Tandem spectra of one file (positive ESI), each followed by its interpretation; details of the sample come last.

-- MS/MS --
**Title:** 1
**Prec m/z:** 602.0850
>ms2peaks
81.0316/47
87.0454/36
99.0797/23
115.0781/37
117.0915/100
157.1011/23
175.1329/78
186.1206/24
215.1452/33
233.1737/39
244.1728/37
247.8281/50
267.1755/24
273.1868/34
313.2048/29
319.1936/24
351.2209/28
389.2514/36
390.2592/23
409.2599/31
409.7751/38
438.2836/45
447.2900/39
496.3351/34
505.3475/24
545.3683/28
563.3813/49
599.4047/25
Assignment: Low-mass fragments fit 157.1011 C12H13+, 117.0915 C6H13O2+. Formula: undetermined. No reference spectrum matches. RT 9.3 min.

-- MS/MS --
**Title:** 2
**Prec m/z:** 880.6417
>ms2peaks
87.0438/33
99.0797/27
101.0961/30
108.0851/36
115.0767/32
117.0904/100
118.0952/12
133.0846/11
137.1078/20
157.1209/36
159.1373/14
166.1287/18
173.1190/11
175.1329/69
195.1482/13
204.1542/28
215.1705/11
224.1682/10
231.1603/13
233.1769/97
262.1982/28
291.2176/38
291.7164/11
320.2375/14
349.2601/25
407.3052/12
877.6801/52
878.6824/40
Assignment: Low-mass fragments fit 137.1078 C8H13N2+, 101.0961 C6H13O+, 87.0438 C4H7O2+. Formula: undetermined. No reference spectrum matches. RT 9.3 min.

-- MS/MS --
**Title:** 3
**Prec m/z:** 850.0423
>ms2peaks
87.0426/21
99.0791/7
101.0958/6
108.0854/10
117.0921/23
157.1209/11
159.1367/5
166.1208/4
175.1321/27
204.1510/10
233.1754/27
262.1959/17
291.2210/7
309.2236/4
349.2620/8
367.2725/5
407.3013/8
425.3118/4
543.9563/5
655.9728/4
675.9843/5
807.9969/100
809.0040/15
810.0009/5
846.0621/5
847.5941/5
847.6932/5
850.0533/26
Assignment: Neutral losses: C3H6 to 807.9969. Low-mass fragments fit 101.0958 C6H13O+. Formula: undetermined. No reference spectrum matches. RT 9.2 min.

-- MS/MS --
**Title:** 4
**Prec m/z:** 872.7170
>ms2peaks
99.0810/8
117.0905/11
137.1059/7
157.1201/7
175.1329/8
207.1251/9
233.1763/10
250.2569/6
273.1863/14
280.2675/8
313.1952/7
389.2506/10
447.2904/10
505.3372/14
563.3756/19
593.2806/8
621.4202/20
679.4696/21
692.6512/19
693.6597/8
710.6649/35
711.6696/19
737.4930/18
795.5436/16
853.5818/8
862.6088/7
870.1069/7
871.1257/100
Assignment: Tentative composition C50H98NO10+. A better scan would help confirm this. RT 9.2 min.

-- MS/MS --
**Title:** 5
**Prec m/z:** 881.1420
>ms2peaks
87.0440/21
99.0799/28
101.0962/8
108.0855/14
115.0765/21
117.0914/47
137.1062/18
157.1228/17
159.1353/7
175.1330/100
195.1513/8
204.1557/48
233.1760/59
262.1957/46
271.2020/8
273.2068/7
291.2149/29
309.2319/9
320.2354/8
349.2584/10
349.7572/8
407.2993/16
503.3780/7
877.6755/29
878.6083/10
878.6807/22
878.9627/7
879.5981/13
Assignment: Low-mass fragments fit 157.1228 C9H17O2+, 117.0914 C6H13O2+, 101.0962 C6H13O+, 87.0440 C4H7O2+. Formula: undetermined. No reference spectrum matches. RT 9.3 min.

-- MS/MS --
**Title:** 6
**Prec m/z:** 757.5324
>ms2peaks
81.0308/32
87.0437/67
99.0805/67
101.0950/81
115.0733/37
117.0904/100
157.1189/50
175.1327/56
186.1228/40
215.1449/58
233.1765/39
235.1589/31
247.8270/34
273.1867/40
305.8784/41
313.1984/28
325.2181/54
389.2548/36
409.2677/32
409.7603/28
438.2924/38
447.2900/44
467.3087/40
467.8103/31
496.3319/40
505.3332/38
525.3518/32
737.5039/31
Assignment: Low-mass fragments fit 99.0805 C6H11O+, 87.0437 C4H7O2+. Formula: undetermined. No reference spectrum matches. RT 9.2 min.

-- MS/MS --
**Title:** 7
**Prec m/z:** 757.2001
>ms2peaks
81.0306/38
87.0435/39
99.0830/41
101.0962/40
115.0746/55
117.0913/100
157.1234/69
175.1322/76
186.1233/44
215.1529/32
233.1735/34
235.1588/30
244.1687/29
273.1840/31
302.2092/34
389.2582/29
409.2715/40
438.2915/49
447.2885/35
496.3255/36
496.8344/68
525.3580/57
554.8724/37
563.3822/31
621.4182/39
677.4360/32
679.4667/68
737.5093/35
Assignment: Low-mass fragments fit 117.0913 C6H13O2+, 101.0962 C6H13O+, 87.0435 C4H7O2+. Formula: undetermined. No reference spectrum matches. RT 9.2 min.

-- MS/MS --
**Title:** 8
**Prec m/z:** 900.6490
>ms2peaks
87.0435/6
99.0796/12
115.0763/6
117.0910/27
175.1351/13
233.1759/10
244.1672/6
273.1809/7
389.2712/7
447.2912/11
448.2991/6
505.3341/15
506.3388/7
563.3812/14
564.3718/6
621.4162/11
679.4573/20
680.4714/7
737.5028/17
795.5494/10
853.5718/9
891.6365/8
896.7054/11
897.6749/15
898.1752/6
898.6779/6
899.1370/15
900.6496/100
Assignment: Low-mass fragments fit 117.0910 C6H13O2+, 87.0435 C4H7O2+. Formula: undetermined. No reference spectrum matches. RT 9.3 min.

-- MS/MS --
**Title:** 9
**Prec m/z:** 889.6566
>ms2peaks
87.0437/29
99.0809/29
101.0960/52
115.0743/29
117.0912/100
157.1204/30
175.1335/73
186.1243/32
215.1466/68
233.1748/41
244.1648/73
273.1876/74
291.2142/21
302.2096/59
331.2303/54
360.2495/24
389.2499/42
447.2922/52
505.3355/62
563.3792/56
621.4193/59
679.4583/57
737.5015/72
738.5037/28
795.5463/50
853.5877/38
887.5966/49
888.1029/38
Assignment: Low-mass fragments fit 117.0912 C6H13O2+, 101.0960 C6H13O+, 99.0809 C6H11O+, 87.0437 C4H7O2+. Formula: undetermined. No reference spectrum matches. RT 9.3 min.

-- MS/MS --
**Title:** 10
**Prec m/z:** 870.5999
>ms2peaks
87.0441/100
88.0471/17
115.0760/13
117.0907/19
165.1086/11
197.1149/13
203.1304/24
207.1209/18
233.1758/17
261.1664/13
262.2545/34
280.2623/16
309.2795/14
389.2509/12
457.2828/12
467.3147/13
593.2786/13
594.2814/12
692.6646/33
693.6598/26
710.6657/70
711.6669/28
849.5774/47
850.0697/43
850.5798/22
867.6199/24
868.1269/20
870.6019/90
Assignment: Low-mass fragments fit 117.0907 C6H13O2+, 87.0441 C4H7O2+. Formula: undetermined. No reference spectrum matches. RT 9.3 min.

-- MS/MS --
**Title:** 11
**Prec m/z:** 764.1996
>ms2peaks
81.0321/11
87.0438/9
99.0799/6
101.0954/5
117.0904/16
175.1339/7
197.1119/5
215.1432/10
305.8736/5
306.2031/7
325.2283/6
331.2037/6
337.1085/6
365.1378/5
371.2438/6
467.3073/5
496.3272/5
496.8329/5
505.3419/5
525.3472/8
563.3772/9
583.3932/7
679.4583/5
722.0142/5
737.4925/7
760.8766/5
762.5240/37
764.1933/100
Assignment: Low-mass fragments fit 87.0438 C4H7O2+. Formula: undetermined. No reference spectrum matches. RT 9.2 min.

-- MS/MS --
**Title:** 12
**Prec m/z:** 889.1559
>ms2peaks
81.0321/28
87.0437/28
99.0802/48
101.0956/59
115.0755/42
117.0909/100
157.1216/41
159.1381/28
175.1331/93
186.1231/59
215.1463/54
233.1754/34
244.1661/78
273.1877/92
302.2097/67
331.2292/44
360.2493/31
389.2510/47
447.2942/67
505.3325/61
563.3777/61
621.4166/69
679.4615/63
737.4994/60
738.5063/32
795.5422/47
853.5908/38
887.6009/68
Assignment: Low-mass fragments fit 159.1381 C9H19O2+, 117.0909 C6H13O2+, 115.0755 C6H11O2+, 99.0802 C6H11O+, 87.0437 C4H7O2+. Formula: undetermined. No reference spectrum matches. RT 9.4 min.

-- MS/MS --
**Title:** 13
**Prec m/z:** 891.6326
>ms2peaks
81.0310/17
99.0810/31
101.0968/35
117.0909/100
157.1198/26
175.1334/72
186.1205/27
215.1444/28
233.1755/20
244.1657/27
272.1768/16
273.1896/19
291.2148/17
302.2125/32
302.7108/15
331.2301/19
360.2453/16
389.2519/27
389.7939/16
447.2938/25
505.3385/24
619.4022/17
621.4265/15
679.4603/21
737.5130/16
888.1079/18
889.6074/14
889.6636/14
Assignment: Low-mass fragments fit 117.0909 C6H13O2+. Formula: undetermined. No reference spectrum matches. RT 9.3 min.

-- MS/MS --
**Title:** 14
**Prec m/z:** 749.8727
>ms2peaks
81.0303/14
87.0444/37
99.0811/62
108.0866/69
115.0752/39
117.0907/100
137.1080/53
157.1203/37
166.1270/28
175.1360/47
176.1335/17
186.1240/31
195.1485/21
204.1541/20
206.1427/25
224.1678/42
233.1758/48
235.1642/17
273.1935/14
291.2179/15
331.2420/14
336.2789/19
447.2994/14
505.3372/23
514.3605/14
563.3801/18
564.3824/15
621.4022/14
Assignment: Low-mass fragments fit 117.0907 C6H13O2+, 115.0752 C6H11O2+, 87.0444 C4H7O2+. Formula: undetermined. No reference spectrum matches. RT 9.2 min.

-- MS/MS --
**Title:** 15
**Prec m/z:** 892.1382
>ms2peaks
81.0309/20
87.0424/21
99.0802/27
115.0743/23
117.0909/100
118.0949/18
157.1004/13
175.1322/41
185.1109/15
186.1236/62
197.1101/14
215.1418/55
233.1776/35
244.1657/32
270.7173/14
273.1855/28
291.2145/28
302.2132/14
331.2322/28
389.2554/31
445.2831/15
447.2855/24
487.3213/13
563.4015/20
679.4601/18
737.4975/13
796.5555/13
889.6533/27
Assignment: Low-mass fragments fit 117.0909 C6H13O2+, 99.0802 C6H11O+. Formula: undetermined. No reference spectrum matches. RT 9.2 min.

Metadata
Sample origin: Homo sapiens
Mass spectrometer: maXis
Material: feces
Study: Danone fermentation study
Keywords: fecal, fermentation, fermented foods
